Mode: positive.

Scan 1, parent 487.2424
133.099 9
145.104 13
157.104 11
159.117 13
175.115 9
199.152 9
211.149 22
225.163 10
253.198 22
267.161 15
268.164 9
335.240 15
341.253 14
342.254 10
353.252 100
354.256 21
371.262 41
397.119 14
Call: Ion formula probably C24H39O8S+. A better scan would help confirm this. Estimated probability 0.68. Retention 3.1 min.
Possible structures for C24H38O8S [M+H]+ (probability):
- CC(CCC(=O)O)C1CCC2C3C(OS(=O)(=O)O)CC4CC(=O)CCC4(C)C3CC(O)C12C 0.14
- not listed 0.86
Fragment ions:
- m/z 371.262 C21H39O3S+
- m/z 341.253 C20H37O2S+
- m/z 225.163 C17H21+
- m/z 211.149 C16H19+
- m/z 199.152 C12H23S+
- m/z 175.115 C9H19OS+
- m/z 159.117 C12H15+
- m/z 157.104 C9H17S+
- m/z 145.104 C8H17S+

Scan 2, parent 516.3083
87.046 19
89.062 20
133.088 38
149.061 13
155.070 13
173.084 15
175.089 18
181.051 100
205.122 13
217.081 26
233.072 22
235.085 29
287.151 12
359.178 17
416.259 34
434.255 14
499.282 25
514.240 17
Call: Ion formula probably C22H46NO12+. A better scan would help confirm this. Estimated probability 0.73. Retention 3.1 min.
Fragment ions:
- m/z 499.282 C22H43O12+ loss of NH3
- m/z 205.122 C13H17O2+
- m/z 181.051 C9H9O4+
- m/z 155.070 C8H11O3+
- m/z 149.061 C9H9O2+
- m/z 133.088 C6H13O3+
- m/z 87.046 C4H7O2+

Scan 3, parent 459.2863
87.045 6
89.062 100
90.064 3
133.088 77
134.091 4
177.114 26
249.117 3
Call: Likely decaethylene glycol, OCCOCCOCCOCCOCCOCCOCCOCCOCCOCCO (C20H42O11, [M+H]+). Estimated probability 0.87. Retention 3.1 min.
Possible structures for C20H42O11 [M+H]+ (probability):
- decaethylene glycol, OCCOCCOCCOCCOCCOCCOCCOCCOCCOCCO 0.87
- not listed 0.13
Fragment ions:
- m/z 177.114 C8H17O4+
- m/z 133.088 C6H13O3+
- m/z 89.062 C4H9O2+
- m/z 87.045 C4H7O2+

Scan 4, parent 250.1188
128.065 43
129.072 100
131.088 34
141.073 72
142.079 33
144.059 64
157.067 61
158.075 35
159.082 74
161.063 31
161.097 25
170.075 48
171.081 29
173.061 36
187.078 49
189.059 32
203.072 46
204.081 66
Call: Ion formula probably C14H17O4+. The selected precursor is its M+1 isotope peak. Estimated probability 0.83. Retention 3.2 min.

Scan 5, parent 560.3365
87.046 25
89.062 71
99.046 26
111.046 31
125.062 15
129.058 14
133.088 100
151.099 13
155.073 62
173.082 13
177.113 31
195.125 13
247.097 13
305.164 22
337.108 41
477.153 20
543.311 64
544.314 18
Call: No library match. No confident formula. Mass differences fit NH3 to 543.311. By mass alone: 125.062 C7H9O2+, 89.062 C4H9O2+, 87.046 C4H7O2+. Commonly read as 89.062 (polyethylene glycol unit), though other structures fit. Retention 3.2 min.

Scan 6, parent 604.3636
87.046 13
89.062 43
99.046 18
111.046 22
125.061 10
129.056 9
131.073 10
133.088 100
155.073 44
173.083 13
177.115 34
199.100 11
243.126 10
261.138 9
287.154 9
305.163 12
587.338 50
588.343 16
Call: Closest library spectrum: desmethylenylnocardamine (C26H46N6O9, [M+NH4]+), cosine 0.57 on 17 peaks; too weak to name it. No confident formula. Mass differences fit NH3 to 587.338. Retention 3.3 min.

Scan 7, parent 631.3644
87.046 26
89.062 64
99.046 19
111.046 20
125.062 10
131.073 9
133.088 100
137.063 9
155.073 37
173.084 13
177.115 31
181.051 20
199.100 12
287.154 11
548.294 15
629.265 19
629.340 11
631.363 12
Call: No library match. No confident formula. By mass alone: 111.046 C6H7O2+. Retention 3.4 min.

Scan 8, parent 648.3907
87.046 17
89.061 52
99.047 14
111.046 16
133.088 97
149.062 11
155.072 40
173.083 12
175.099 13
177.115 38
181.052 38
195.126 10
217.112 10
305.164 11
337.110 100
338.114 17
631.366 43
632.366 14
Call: Ion formula probably C28H58NO15+. Estimated probability 0.74. Retention 3.4 min.
Fragment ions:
- m/z 337.110 C20H17O5+
- m/z 155.072 C8H11O3+
- m/z 111.046 C6H7O2+
- m/z 89.061 C4H9O2+

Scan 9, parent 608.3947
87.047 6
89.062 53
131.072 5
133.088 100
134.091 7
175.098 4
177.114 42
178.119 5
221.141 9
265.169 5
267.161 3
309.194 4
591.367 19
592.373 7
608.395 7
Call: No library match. No confident formula. Mass differences fit NH3 to 591.367. By mass alone: 89.062 C4H9O2+. Commonly read as 89.062 (polyethylene glycol unit), though other structures fit. Retention 3.4 min.

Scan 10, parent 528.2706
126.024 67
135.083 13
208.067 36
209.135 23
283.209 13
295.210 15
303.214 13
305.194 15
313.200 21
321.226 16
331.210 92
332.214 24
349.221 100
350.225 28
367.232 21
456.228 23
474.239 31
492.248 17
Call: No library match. No confident formula. Mass differences fit 2 H2O to 492.248, 3 H2O to 474.239. Retention 3.4 min.

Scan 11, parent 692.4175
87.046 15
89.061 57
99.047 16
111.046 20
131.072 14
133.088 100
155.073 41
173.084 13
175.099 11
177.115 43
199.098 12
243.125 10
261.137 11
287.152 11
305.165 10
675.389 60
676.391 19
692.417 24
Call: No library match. No confident formula. Mass differences fit NH3 to 675.389. By mass alone: 111.046 C6H7O2+, 89.061 C4H9O2+. Commonly read as 89.061 (polyethylene glycol unit), though other structures fit. Retention 3.4 min.

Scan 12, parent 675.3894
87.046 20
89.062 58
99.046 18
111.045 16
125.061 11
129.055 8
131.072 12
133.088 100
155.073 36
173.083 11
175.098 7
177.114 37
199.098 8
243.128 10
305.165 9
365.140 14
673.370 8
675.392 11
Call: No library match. No confident formula. By mass alone: 89.062 C4H9O2+, 87.046 C4H7O2+. Commonly read as 89.062 (polyethylene glycol unit), though other structures fit. Retention 3.4 min.

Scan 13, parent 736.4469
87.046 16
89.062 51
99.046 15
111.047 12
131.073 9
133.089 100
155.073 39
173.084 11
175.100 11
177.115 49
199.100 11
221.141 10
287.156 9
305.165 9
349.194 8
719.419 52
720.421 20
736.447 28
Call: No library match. No confident formula. Mass differences fit NH3 to 719.419. By mass alone: 99.046 C5H7O2+, 87.046 C4H7O2+. Retention 3.5 min.

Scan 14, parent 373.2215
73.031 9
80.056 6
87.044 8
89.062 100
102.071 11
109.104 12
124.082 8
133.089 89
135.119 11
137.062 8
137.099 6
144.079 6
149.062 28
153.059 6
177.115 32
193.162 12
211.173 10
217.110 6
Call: Composition C19H33O7+; not identified further. A better scan would help confirm this. Some main peaks are unassigned, so the spectrum may be mixed. Retention 3.6 min.

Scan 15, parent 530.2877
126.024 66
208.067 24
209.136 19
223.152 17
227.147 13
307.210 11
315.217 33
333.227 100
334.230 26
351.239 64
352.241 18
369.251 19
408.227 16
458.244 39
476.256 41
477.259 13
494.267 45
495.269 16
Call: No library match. No confident formula. Mass differences fit 2 H2O to 494.267, 3 H2O to 476.256. Retention 3.6 min.

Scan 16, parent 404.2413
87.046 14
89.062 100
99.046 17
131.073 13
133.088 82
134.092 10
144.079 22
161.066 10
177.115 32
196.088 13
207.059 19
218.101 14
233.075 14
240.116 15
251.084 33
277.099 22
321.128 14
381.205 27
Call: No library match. No confident formula. By mass alone: 99.046 C5H7O2+, 89.062 C4H9O2+. Commonly read as 89.062 (polyethylene glycol unit), though other structures fit. Retention 3.7 min.

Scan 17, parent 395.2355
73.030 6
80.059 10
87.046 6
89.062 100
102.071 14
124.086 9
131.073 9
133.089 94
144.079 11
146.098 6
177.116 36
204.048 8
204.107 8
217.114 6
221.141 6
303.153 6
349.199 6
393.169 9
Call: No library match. No confident formula. By mass alone: 87.046 C4H7O2+, 73.030 C3H5O2+. Retention 3.7 min.

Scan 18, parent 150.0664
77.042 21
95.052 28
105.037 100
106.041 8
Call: Ion C7H8N3O+, likely [M+H]+ of C7H7N3O; structure open. Some main peaks are unassigned, so the spectrum may be mixed. Retention 3.7 min.

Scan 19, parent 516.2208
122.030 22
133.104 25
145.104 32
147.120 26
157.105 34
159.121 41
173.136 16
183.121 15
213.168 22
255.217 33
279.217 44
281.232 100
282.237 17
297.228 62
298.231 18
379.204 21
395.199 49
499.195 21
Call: Ion formula probably C25H35NNaO9+. Another ion of the same compound would help confirm this. Retention 3.7 min.

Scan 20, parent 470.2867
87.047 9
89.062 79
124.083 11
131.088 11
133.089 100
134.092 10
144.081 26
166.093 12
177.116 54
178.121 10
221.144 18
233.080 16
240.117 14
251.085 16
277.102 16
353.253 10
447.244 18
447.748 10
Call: Ion formula probably C23H40N3O7+. Another ion of the same compound would help confirm this. Estimated probability 0.63. Retention 3.8 min.
Fragment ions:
- m/z 353.253 C17H37O7+
- m/z 277.102 C10H17N2O7+
- m/z 240.117 C7H18N3O6+
- m/z 233.080 C13H13O4+
- m/z 144.081 C10H10N+

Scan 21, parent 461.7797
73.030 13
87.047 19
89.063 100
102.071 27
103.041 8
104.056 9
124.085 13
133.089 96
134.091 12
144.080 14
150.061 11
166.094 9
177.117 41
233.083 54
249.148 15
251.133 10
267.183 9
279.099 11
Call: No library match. No confident formula. By mass alone: 73.030 C3H5O2+. Retention 3.8 min.

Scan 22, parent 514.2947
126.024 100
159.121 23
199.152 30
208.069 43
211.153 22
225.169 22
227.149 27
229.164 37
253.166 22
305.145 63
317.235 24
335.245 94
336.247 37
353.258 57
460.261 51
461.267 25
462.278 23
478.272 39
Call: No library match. No confident formula. Mass differences fit 2 H2O to 478.272, 3 H2O to 460.261. Retention 3.9 min.

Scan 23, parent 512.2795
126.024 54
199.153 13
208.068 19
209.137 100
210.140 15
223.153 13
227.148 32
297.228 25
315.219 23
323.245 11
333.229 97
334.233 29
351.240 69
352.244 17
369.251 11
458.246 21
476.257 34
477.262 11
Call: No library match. Formula candidates: C25H42N3O6S+, score 0.16. Mass differences fit 2 H2O to 476.257, 3 H2O to 458.246. Retention 4.0 min.

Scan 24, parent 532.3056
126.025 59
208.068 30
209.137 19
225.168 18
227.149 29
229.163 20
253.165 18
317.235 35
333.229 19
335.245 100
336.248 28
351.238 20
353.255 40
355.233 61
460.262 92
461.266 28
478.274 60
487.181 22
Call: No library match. No confident formula. Mass differences fit 3 H2O to 478.274. Retention 4.0 min.

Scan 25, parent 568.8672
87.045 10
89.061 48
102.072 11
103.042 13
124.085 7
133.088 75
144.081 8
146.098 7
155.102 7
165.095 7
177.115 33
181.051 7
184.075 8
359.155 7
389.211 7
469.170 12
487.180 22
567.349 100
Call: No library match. No confident formula. By mass alone: 89.061 C4H9O2+, 87.045 C4H7O2+. Commonly read as 89.061 (polyethylene glycol unit), though other structures fit. Retention 4.1 min.

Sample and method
Organism or sample type: Homo sapiens
Mass spectrometer: maXis
Preparation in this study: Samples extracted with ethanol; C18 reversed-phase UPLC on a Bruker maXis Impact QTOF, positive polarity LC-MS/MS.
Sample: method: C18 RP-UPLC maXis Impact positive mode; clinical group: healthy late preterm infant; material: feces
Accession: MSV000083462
